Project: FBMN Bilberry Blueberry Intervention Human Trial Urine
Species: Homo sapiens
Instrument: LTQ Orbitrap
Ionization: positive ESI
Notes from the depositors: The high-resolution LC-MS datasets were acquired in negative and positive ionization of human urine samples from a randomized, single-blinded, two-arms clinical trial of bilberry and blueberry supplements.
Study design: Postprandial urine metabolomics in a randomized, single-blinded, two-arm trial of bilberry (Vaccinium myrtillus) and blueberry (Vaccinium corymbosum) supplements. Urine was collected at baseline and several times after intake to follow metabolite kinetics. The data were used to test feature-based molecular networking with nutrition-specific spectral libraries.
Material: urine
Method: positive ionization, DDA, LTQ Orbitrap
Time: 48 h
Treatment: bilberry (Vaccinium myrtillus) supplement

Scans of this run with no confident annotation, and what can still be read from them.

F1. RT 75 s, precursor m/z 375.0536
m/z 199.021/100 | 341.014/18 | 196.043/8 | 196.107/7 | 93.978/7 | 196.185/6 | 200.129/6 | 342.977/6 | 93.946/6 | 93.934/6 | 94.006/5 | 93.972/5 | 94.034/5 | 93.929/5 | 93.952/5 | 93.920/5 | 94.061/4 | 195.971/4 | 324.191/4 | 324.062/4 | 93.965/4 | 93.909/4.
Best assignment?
Ion formula probably C12H16NaO12+. This scan alone may not settle the call.
Peak formulas, by exact mass: 199.021 C6H8NaO6+

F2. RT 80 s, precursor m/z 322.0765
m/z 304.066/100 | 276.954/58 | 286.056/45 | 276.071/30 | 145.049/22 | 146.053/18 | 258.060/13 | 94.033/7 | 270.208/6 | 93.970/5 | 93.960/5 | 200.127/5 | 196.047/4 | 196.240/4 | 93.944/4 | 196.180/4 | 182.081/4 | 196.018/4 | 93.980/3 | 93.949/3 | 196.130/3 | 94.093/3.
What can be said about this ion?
Ion formula probably C11H16NO10+. Class: Carboxylic acids and derivatives.
Peak formulas, by exact mass: 145.049 C6H9O4+ | 258.060 C10H12NO7+ | 276.071 C10H14NO8+ | 286.056 C11H12NO8+ | 304.066 C11H14NO9+

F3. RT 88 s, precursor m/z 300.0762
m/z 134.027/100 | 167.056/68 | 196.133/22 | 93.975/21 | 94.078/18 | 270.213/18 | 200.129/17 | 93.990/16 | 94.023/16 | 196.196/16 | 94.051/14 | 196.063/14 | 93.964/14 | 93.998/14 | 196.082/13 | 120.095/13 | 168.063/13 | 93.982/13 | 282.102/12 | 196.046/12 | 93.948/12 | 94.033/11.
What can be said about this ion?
Ion formula probably C10H14N5O4S+.

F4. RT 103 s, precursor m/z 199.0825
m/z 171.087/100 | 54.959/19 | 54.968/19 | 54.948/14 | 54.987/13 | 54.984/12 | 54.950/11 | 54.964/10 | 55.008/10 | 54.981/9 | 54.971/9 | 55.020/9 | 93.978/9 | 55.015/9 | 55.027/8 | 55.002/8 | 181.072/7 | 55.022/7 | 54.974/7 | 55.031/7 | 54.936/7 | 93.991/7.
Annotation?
Ion formula probably C7H11N4O3+.
Peak formulas, by exact mass: 171.087 C6H11N4O2+ | 181.072 C7H9N4O2+
Structure candidates for C7H10N4O3 [M+H]+, most likely first: 6-Amino-5-formamido-1,3-dimethyluracil, Cn1c(N)c(NC=O)c(=O)n(C)c1=O 0.06 | 6-Amino-5-(N-methylformylamino)-1-methyluracil, CN(C=O)c1c(N)n(C)c(=O)[nH]c1=O 0.05 | something else 0.89

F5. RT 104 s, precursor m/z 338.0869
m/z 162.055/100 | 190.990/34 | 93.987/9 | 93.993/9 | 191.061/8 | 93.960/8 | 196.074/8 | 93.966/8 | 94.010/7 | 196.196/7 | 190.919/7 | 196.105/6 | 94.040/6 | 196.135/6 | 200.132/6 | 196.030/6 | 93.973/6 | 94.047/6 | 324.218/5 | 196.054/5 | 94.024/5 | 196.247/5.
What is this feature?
Ion formula probably C15H16NO8+.
Peak formulas, by exact mass: 162.055 C9H8NO2+ | 196.074 C13H10NO+

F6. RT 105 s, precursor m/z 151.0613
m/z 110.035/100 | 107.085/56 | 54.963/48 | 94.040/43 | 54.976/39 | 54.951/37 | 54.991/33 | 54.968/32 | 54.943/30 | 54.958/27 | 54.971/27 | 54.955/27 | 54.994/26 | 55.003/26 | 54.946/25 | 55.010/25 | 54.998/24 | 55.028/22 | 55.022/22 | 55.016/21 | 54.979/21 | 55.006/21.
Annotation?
The ion is C6H7N4O+. Much of the strong signal is not assigned to this ion.

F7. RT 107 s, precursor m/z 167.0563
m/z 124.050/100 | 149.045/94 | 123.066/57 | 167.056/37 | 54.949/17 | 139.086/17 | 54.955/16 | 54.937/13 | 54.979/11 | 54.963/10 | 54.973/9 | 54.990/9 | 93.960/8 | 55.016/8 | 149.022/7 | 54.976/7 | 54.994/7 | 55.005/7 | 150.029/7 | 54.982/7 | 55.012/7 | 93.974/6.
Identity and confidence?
C6H7N4O2+; most likely C6H6N4O2 as [M+H]+. No structure assigned. This scan alone may not settle the call.
Peak formulas, by exact mass: 123.066 C5H7N4+ | 124.050 C5H6N3O+ | 149.045 C6H5N4O+ | 150.029 C6H4N3O2+ | 167.056 precursor
Structure candidates for C6H6N4O2 [M+H]+, most likely first: 3-Methylxanthine, Cn1c(=O)[nH]c(=O)c2[nH]cnc21 0.20 | 7-methylxanthine, Cn1cnc2nc(O)nc(O)c21 0.05 | 4-methyl-2,5-dihydro-1H-pyrazolo[3,4-d]pyrimidine-3,6-dione, Cc1[nH]c(=O)nc2[nH][nH]c(=O)c12 0.03 | something else 0.72

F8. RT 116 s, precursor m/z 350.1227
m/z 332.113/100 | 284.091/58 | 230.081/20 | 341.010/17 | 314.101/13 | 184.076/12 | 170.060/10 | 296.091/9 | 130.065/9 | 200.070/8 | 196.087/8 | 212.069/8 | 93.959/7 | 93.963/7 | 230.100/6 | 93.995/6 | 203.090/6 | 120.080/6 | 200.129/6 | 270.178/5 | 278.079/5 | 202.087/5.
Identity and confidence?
Ion formula probably C17H20NO7+. This scan alone may not settle the call.
Peak formulas, by exact mass: 120.080 C8H10N+ | 130.065 C9H8N+ | 170.060 C11H8NO+ | 184.076 C12H10NO+ | 200.070 C12H10NO2+ | 202.087 C12H12NO2+ | 203.090 C9H15O5+ | 212.069 C13H10NO2+ | 230.081 C13H12NO3+ | 284.091 C16H14NO4+ | 296.091 C17H14NO4+ | 314.101 C17H16NO5+ | 332.113 C17H18NO6+

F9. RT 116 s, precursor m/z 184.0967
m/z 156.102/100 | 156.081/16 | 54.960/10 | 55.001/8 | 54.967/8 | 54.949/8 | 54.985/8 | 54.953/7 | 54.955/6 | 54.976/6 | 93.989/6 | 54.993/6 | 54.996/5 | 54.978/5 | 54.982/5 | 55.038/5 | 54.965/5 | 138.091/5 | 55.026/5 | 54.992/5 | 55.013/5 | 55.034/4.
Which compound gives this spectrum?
C9H14NO3+; most likely C9H13NO3 as [M+H]+. No structure assigned.
Peak formulas, by exact mass: 138.091 C8H12NO+ | 156.102 C8H14NO2+

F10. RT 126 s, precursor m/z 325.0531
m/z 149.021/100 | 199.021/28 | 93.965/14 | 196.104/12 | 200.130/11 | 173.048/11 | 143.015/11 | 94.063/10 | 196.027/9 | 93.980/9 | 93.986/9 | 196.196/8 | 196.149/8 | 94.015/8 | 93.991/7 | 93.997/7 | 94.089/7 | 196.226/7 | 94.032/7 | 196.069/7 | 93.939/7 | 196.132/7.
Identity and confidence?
Ion formula probably C12H14NaO9+. This scan alone may not settle the call.
Peak formulas, by exact mass: 149.021 C6H6NaO3+ | 199.021 C6H8NaO6+

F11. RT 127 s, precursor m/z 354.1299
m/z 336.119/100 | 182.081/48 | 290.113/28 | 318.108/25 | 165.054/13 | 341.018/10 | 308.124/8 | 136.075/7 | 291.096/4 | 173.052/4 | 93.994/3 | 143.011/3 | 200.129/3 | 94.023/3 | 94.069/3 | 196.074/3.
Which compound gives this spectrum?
[M+H]+ of C15H19N3O7; a weak lead is Asp-Gly-Tyr, NC(CC(=O)O)C(=O)NCC(=O)NC(Cc1ccc(O)cc1)C(=O)O or something close to it.
Peak formulas, by exact mass: 136.075 C8H10NO+ | 165.054 C9H9O3+ | 182.081 C9H12NO3+ | 290.113 C14H16N3O4+ | 291.096 C14H15N2O5+ | 308.124 C14H18N3O5+ | 318.108 C15H16N3O5+ | 336.119 C15H18N3O6+
Structure candidates for C15H19N3O7 [M+H]+, most likely first: Asp-Gly-Tyr, NC(CC(=O)O)C(=O)NCC(=O)NC(Cc1ccc(O)cc1)C(=O)O 0.59 | something else 0.41

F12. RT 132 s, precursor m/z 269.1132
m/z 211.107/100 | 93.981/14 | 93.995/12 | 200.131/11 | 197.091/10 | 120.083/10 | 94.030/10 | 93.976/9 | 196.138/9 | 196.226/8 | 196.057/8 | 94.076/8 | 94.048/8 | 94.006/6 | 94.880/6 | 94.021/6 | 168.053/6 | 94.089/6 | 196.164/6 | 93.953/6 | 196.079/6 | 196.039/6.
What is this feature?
Ion formula probably C12H17N2O5+.
Peak formulas, by exact mass: 197.091 C9H13N2O3+ | 211.107 C10H15N2O3+

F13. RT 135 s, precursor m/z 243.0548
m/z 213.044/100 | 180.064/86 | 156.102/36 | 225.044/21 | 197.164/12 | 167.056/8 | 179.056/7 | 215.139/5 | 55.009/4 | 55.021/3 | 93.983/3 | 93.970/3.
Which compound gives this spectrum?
Ion formula probably C8H11N4O3S+.
Peak formulas, by exact mass: 167.056 C6H7N4O2+ | 179.056 C7H7N4O2+ | 180.064 C7H8N4O2+• | 213.044 C7H9N4O2S+ | 225.044 C8H9N4O2S+

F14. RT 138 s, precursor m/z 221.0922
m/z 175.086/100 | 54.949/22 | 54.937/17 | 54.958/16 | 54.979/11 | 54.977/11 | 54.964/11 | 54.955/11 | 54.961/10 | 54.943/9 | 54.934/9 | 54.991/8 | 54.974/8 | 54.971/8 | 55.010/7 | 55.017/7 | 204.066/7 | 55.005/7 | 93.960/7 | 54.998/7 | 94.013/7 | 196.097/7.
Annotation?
C11H13N2O3+; most likely C11H12N2O3 as [M+H]+. No structure assigned.
Peak formulas, by exact mass: 55.017 C3H3O+ | 175.086 C10H11N2O+ | 204.066 C11H10NO3+
Structure candidates for C11H12N2O3 [M+H]+, most likely first: Oxindolylalanine, NC(CC1C(=O)Nc2ccccc21)C(=O)O 0.13 | something else 0.87

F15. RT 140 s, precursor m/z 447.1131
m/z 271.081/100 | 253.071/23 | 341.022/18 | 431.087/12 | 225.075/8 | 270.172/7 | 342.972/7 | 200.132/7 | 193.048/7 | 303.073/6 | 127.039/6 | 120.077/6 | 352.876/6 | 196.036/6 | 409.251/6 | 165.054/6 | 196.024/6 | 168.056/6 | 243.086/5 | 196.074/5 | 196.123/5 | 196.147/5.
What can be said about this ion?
Ion formula probably C18H23O13+.
Peak formulas, by exact mass: 127.039 C6H7O3+ | 165.054 C9H9O3+ | 193.048 C10H9O4+ | 225.075 C11H13O5+ | 243.086 C11H15O6+ | 253.071 C12H13O6+ | 271.081 C12H15O7+

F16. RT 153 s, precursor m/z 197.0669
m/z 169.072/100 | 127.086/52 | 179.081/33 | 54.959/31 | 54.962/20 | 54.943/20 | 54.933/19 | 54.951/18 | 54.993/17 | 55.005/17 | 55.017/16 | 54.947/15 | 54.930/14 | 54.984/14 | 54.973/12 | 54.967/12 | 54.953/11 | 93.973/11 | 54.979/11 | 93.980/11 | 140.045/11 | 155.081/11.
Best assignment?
C7H9N4O3+; most likely C7H8N4O3 as [M+H]+. No structure assigned. Much of the strong signal is not assigned to this ion.

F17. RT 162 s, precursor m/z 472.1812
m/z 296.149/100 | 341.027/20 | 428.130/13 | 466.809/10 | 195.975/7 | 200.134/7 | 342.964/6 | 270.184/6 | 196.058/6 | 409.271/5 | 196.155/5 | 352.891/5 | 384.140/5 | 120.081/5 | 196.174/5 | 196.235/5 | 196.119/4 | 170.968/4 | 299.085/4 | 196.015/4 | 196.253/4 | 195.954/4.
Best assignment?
Ion formula probably C21H30NO11+.
Peak formulas, by exact mass: 120.081 C8H10N+ | 296.149 C15H22NO5+ | 428.130 C19H24O11+•

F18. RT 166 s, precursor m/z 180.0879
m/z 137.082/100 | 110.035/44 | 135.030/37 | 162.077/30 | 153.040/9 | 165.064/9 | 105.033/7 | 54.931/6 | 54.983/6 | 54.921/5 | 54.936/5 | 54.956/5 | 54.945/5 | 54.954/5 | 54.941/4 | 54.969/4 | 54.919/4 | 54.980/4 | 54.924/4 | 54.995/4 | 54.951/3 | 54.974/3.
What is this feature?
Tentatively CN(C)c1nc2nc[nH]c2c(=O)[nH]1 (C7H9N5O, [M+H]+).
Peak formulas, by exact mass: 110.035 C4H4N3O+ | 135.030 C5H3N4O+ | 137.082 C6H9N4+ | 162.077 C7H8N5+
Structure candidates for C7H9N5O [M+H]+, most likely first: CN(C)c1nc2nc[nH]c2c(=O)[nH]1 0.59 | 6-(dimethylamino)-3,7-dihydropurin-2-one, CN(C)c1nc(=O)[nH]c2nc[nH]c12 0.04 | something else 0.37

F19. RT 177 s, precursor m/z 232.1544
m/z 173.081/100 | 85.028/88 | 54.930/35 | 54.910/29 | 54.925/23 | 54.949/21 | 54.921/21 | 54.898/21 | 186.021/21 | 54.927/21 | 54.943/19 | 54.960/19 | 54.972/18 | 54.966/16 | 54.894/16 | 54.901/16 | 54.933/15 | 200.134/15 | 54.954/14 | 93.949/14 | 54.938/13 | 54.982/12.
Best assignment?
The ion is C11H22NO4+. Much of the strong signal is not assigned to this ion.

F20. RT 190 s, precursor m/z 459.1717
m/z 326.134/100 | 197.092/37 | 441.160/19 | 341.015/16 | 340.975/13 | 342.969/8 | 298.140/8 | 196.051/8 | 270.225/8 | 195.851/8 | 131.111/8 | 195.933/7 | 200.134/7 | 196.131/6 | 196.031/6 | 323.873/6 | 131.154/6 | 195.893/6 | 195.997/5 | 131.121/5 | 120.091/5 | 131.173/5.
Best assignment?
Neutral losses: H2O to 441.160. No confident formula. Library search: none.

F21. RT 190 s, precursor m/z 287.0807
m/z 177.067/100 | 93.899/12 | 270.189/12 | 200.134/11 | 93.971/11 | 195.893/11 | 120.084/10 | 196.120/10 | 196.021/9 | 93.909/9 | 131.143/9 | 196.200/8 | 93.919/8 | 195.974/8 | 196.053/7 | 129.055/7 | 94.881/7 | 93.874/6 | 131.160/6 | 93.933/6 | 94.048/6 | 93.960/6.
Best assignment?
Ion formula probably C9H21O6P2+. This scan alone may not settle the call.
Peak formulas, by exact mass: 129.055 C6H9O3+ | 131.143 C8H19O+ | 177.067 C7H14O3P+
Structure candidates for C9H20O6P2 [M+H]+, most likely first: CCC1(COP(C)(=O)OC)COP(C)(=O)OC1 0.24 | something else 0.76

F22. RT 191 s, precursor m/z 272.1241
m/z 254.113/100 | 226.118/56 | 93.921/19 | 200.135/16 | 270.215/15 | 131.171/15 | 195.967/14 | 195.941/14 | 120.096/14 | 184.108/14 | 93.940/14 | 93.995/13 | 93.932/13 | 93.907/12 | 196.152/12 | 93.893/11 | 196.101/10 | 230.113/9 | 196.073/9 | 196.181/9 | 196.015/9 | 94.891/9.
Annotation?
Ion formula probably C11H18N3O5+. Much of the strong signal is not assigned to this ion.
